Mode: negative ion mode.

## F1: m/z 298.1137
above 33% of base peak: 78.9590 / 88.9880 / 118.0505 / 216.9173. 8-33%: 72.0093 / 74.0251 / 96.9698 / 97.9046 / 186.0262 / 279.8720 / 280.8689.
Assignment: Neutral losses: C6H12O6 to 118.0505. By mass alone: 118.0505 C4H8NO3-, 72.0093 C2H2NO2-.

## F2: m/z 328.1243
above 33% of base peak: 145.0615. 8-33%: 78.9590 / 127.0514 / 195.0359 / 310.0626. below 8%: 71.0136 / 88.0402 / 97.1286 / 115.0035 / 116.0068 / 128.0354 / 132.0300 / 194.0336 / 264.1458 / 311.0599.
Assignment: By mass alone: 145.0615 C5H9N2O3-, 128.0354 C5H6NO3-, 127.0514 C5H7N2O2-, 115.0035 C4H3O4-.

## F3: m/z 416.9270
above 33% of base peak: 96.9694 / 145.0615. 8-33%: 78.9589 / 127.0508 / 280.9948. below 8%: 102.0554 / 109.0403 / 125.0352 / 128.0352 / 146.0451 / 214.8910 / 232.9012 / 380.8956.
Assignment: By mass alone: 145.0615 C5H9N2O3-, 128.0352 C5H6NO3-, 127.0508 C5H7N2O2-.

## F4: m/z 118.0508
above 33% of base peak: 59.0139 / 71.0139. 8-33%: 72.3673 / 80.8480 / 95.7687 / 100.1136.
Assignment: C4H8NO3-; most likely C4H9NO3 as [M-H]-. No structure assigned.
Chance of each structure for C4H9NO3 [M-H]-: .gamma.-Amino-.beta.-hydroxybutyric acid, NCC(O)CC(=O)O, p=36%; 3-(methoxyimino)propane-1,2-diol, CON=CC(O)CO, p=6%; pyrrolidine-2,3,4-triol, OC1CNC(O)C1O, p=4%; other, p=54%
Peak assignments: 71.0139 C3H3O2- loss of CH5NO; 59.0139 C2H3O2- loss of C2H5NO

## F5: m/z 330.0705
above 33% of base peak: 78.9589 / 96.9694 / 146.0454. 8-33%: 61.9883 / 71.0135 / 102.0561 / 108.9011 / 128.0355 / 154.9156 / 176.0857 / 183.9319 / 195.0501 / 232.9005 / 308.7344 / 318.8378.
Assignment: By mass alone: 146.0454 C5H8NO4-, 128.0355 C5H6NO3-, 102.0561 C4H8NO2-, 71.0135 C3H3O2-.

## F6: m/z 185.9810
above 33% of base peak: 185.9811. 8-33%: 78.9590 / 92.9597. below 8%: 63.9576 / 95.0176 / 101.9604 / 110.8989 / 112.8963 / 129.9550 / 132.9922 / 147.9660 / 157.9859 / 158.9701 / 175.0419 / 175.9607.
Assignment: Reads as inorganic or metal-containing ion.

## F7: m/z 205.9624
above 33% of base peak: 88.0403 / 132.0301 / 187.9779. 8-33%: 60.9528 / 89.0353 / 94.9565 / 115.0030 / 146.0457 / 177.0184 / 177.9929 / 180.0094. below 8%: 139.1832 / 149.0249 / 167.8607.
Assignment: Unknown.

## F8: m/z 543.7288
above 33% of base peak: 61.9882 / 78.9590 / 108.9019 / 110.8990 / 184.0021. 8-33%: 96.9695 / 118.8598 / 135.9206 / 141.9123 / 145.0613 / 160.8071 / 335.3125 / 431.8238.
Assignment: Reads as inorganic or metal-containing ion.

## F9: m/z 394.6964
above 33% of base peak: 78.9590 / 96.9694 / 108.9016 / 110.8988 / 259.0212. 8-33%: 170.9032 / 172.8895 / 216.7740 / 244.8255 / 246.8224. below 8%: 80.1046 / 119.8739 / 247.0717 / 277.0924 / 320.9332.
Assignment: Reads as inorganic or metal-containing ion.

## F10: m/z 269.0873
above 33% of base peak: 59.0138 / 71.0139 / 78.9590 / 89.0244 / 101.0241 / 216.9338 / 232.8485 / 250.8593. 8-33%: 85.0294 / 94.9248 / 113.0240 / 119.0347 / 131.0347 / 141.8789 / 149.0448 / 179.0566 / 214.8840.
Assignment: Tentative composition C9H17O9-.
Chance of each structure: 2-(2-hydroxyethoxy)-6-(hydroxymethyl)oxane-3,4,5-triol, OCCOC1OC(CO)C(O)C(O)C1O as [M+HCOO]-, p=13%; Nonulosonate, OCC(O)C(O)C1OC(O)(CO)C(O)C(O)C1O as [M-H]-, p=11%; 6-(1,2,3,4-tetrahydroxybutyl)oxane-2,3,4,5-tetrol, OCC(O)C(O)C(O)C1OC(O)C(O)C(O)C1O as [M-H]-, p=9%; 3-(2-hydroxyethoxy)-6-(hydroxymethyl)oxane-2,4,5-triol, OCCOC1C(O)OC(CO)C(O)C1O as [M+HCOO]-, p=8%; other, p=59%
Peak assignments: 179.0566 C6H11O6- loss of C3H6O3; 149.0448 C5H9O5-; 131.0347 C5H7O4-; 119.0347 C4H7O4-; 113.0240 C5H5O3-; 101.0241 C4H5O3-; 89.0244 C3H5O3-; 85.0294 C4H5O2-; 71.0139 C3H3O2-; 59.0138 C2H3O2-

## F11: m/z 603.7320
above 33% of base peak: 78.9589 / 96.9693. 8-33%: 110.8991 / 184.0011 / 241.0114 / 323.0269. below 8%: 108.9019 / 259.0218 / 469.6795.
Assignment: Reads as inorganic or metal-containing ion.

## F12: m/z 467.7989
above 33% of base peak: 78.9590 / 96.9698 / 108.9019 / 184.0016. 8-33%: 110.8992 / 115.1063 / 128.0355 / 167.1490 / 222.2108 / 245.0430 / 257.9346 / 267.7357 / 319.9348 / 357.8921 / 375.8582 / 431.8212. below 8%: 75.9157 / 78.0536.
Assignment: Reads as inorganic or metal-containing ion.

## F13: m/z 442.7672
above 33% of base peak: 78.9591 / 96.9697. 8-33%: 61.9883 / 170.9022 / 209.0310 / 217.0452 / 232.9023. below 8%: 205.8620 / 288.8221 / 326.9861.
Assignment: Reads as inorganic or metal-containing ion.

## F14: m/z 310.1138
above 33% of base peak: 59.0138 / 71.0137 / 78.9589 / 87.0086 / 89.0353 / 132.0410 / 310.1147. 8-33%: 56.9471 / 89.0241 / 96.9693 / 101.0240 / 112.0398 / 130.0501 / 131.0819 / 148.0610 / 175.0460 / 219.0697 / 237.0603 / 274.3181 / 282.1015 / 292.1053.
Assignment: Tentative composition C11H20NO9-.
Chance of each structure for C11H21NO9 [M-H]-: OCC1OC(OC2C(O)CNOC2CO)C(O)C(O)C1O, p=24%; NC1C(O)COC(OC2C(O)OC(CO)C(O)C2O)C1O, p=5%; other, p=71%
Peak assignments: 310.1147 C11H20NO9- precursor; 237.0603 C8H13O8- loss of C3H7NO; 148.0610 C5H10NO4-; 130.0501 C5H8NO3-; 112.0398 C5H6NO2-; 101.0240 C4H5O3-; 89.0241 C3H5O3-; 87.0086 C3H3O3-; 71.0137 C3H3O2-; 59.0138 C2H3O2-

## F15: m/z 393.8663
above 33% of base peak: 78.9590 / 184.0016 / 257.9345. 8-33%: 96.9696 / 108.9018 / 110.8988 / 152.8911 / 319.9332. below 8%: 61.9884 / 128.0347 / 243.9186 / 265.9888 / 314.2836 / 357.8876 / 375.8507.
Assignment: Reads as inorganic or metal-containing ion.

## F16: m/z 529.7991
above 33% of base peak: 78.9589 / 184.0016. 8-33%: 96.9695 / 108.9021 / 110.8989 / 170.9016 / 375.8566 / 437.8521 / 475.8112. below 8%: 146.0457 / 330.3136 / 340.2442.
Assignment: Reads as inorganic or metal-containing ion.

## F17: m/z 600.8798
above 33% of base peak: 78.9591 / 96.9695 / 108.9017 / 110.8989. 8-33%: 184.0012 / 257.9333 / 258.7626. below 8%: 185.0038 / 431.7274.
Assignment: Reads as inorganic or metal-containing ion.

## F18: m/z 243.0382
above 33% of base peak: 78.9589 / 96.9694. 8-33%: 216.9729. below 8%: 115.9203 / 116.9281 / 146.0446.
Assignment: Tentative composition C5H12N2O7P-.
Peak assignments: 96.9694 H2O4P-; 78.9589 O3P-

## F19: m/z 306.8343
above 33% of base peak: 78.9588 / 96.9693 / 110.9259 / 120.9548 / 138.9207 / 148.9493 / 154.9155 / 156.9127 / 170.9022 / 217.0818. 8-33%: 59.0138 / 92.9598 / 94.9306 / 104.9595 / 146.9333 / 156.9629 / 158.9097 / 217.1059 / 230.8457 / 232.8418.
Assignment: Reads as inorganic or metal-containing ion.

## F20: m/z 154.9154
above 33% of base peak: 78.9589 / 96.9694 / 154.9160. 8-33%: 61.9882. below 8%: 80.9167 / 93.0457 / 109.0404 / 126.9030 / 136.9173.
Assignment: Reads as inorganic or metal-containing ion.

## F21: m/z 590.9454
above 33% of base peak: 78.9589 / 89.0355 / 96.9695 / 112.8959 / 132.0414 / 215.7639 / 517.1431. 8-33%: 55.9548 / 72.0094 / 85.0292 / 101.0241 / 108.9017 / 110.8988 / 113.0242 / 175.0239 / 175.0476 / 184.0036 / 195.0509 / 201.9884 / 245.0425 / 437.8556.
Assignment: By mass alone: 113.0242 C5H5O3-, 101.0241 C4H5O3-, 85.0292 C4H5O2-, 72.0094 C2H2NO2-. Commonly read as 113.0242 (hexuronic acid or hexose fragment), though other structures fit.

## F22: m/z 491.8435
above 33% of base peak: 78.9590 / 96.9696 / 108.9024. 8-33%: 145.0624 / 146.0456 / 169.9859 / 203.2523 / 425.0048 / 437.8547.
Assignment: Reads as inorganic or metal-containing ion.
